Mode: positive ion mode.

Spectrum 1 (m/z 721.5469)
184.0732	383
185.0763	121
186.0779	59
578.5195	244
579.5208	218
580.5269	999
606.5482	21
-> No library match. Ranked ion formulas (unconfirmed): C38H78N2O8P+ (score 0.34, explains 100%). Mass differences fit C2H8NO4P to 580.5269. Observed at 407 s.

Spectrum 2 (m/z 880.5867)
603.5342	999	C39H71O4+
863.5618	159	C45H84O13P+ (loss of NH3)
880.5869	196	precursor
-> C45H87NO13P+; most likely C45H83O13P as [M+NH4]+. No structure assigned. Class: Glycerophospholipids. Confidence 1.00. Observed at 355 s.

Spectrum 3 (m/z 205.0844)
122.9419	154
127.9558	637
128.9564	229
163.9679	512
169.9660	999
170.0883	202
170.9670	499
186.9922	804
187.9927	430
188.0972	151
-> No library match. No confident formula. Observed at 855 s.

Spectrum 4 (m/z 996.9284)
621.6155	34	C41H81O3+
647.6321	176	C43H83O3+
649.6443	34
673.6462	59	C45H85O3+
675.6619	86	C45H87O3+
697.6462	56	C47H85O3+
723.6627	155	C49H87O3+
725.6780	38	C49H89O3+
979.9017	238	C65H119O5+ (loss of NH3)
996.9242	999	precursor
-> Tentative composition C65H122NO5+. Confidence 0.56. Observed at 695 s.

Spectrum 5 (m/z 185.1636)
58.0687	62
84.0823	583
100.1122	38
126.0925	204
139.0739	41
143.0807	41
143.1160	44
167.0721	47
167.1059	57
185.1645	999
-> Tentative composition C10H21N2O+. The call may need more than this one scan. Observed at 913 s.

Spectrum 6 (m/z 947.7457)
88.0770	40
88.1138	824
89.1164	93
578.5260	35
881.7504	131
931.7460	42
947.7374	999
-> Composition C59H104KO6+; not identified further. This ion alone may not settle the call. Observed at 630 s.

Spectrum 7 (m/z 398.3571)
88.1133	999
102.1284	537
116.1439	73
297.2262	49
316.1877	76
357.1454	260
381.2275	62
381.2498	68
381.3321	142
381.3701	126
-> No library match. No confident formula. Mass differences fit NH3 to 381.3321. Small ions: 116.1439 C7H18N+, 102.1284 C6H16N+. Observed at 780 s.

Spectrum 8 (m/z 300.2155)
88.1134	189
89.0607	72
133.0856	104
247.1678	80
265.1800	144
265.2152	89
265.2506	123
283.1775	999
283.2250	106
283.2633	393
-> Tentative composition C16H30NO4+. Observed at 988 s.

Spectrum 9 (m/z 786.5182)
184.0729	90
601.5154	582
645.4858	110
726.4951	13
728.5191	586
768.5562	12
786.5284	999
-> Tentative composition C40H78NNaO10P+. This ion alone may not settle the call. Confidence 0.60. Observed at 328 s.

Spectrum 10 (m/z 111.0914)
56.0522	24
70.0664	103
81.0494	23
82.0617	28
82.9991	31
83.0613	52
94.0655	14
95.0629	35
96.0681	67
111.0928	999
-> Tentative composition C6H11N2+. The call may need more than this one scan. Observed at 1100 s.

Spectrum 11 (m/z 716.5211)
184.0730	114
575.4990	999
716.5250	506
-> Composition C39H75NO8P+; not identified further. Observed at 376 s.

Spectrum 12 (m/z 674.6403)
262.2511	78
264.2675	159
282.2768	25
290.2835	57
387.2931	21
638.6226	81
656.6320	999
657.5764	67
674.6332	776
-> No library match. Ranked ion formulas (unconfirmed): C44H84NO3+ (score 0.89, explains 69%). The first would be C44H83NO3 as [M+H]+. Assuming C44H84NO3+: assigned ions: 656.6320 C44H82NO2+, 638.6226 C44H80NO+, 290.2835 C20H36N+, 264.2675 C18H34N+, 262.2511 C18H32N+. Mass differences fit H2O to 656.6320. Observed at 512 s.

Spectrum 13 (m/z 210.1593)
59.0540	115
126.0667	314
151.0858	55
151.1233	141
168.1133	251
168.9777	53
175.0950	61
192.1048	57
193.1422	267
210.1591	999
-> Tentative composition C11H20N3O+. The call may need more than this one scan. Observed at 871 s.

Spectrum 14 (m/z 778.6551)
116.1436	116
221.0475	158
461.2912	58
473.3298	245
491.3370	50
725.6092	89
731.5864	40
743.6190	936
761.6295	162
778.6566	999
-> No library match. No confident formula. Mass differences fit NH3 to 761.6295, H2O + NH3 to 743.6190. Small ions: 116.1436 C7H18N+. Observed at 733 s.

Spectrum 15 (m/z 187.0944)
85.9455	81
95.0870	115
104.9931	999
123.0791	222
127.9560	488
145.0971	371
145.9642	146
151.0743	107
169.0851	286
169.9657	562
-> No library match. No confident formula. Mass differences fit H2O to 169.0851, 2 H2O to 151.0743, CH2O2 + H2O to 123.0791. Small ions: 145.0971 C6H13N2O2+. Observed at 742 s.

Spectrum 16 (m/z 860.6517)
387.2882	244	C25H39O3+
389.3025	22	C25H41O3+
415.3206	9
472.3547	12
474.3694	154	C26H53NO4P+
510.2936	21
719.6310	153
802.6530	9
842.6384	14	C51H89NO6P+ (loss of H2O)
860.6492	999	precursor
-> Tentatively the lipid PE O-46:7 (C51H90NO7P, [M+H]+). Confidence 0.57. Observed at 492 s.

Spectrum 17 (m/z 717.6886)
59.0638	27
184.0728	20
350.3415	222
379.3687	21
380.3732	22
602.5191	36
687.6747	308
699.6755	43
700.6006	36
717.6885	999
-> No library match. Ranked ion formulas (unconfirmed): C46H89N2O3+ (score 0.20, explains 48%). Observed at 542 s.

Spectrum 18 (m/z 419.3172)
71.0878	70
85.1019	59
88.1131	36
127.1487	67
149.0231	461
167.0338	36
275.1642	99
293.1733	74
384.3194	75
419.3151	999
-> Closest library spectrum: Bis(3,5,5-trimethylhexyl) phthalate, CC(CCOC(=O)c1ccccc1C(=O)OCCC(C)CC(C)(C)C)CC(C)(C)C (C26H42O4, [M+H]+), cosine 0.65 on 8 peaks; too weak to name it. No confident formula. Small ions: 127.1487 C9H19+, 85.1019 C6H13+. Observed at 891 s.

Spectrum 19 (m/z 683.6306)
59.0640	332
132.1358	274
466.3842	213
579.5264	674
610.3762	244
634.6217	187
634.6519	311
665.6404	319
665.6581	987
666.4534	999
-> Tentative composition C41H83N2O5+. This ion alone may not settle the call. Observed at 531 s.

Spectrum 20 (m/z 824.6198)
184.0727	471	C5H15NO4P+
185.0770	92
385.2734	94	C25H37O3+
544.3405	73	C28H51NO7P+
639.5686	361	C43H75O3+ (loss of C4H12NO5P)
651.5272	39
735.5695	74	C44H80O6P+ (loss of C3H7NO2)
736.5699	184
737.5754	422
766.5701	999	C44H81NO7P+ (loss of C3H6O)
-> Tentative composition C47H87NO8P+. Observed at 388 s.

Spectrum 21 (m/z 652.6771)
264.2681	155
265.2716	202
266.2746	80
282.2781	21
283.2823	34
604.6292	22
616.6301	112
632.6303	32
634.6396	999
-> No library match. Ranked ion formulas (unconfirmed): C46H86N+ (score 0.14, explains 42%). Observed at 532 s.

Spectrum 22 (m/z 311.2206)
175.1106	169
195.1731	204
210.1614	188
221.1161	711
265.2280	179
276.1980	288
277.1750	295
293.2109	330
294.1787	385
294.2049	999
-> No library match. No confident formula. Mass differences fit H2O to 293.2109. Observed at 699 s.

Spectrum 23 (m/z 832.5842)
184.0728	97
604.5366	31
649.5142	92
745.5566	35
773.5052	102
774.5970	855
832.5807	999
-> Tentative composition C46H84NNaO8P+. This ion alone may not settle the call. Observed at 408 s.

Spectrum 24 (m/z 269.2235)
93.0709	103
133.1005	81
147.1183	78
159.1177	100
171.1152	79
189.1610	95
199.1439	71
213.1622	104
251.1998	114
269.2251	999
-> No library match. No confident formula. Mass differences fit C4H8 to 213.1622. Small ions: 133.1005 C10H13+. Observed at 542 s.

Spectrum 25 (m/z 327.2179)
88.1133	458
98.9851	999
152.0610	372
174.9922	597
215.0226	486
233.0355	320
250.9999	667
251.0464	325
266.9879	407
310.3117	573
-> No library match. No confident formula. Observed at 815 s.

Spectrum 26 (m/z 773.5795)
184.0722	999	C5H15NO4P+
185.0752	147
630.5484	183
631.5505	174
632.5559	817
-> Tentative composition C42H82N2O8P+. This ion alone may not settle the call. Confidence 0.54. Observed at 428 s.

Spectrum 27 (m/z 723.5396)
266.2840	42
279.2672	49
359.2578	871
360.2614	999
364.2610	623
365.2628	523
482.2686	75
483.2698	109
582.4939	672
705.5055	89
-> Tentative composition C39H77N2NaO6P+. The call may need more than this one scan. Observed at 374 s.

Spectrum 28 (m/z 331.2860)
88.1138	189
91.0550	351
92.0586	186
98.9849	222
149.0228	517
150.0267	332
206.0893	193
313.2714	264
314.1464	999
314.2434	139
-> Composition C19H39O4+; not identified further. Observed at 1009 s.

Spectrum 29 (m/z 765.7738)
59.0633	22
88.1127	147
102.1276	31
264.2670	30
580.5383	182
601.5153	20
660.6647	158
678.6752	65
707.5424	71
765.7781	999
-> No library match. No confident formula. Small ions: 102.1276 C6H16N+, 88.1127 C5H14N+. Observed at 559 s.

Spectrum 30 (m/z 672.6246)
262.2530	45	C18H32N+
264.2678	318	C18H34N+
282.2814	45
290.2847	31
413.3034	54
636.6180	80
637.5637	30
637.5798	45
654.6130	999	C42H81NNaO2+ (loss of H2O)
655.5661	186
-> Tentatively the lipid Cer 42:1;O2 (C42H83NO3, [M+Na]+). This ion alone may not settle the call. Confidence 0.63. Observed at 491 s.

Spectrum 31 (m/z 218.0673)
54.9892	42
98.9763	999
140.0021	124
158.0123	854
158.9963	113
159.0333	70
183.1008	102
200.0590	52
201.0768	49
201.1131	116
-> Likely calcium adduct ion: CaC5H17NO4Na+. Confidence 0.55. Observed at 787 s.

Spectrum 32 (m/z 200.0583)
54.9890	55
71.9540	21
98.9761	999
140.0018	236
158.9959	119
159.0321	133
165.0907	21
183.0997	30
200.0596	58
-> Likely calcium adduct ion: CaC7H14NO3+. Confidence 0.58. Observed at 811 s.

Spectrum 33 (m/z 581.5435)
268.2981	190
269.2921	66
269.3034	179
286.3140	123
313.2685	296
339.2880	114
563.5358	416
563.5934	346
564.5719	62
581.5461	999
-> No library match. No confident formula. Mass differences fit H2O to 563.5358. Observed at 504 s.

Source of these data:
Species: Homo sapiens
Sample: genotype: scrambled shRNA control; strain: GSC 8-11; material: cultured cells
Dataset: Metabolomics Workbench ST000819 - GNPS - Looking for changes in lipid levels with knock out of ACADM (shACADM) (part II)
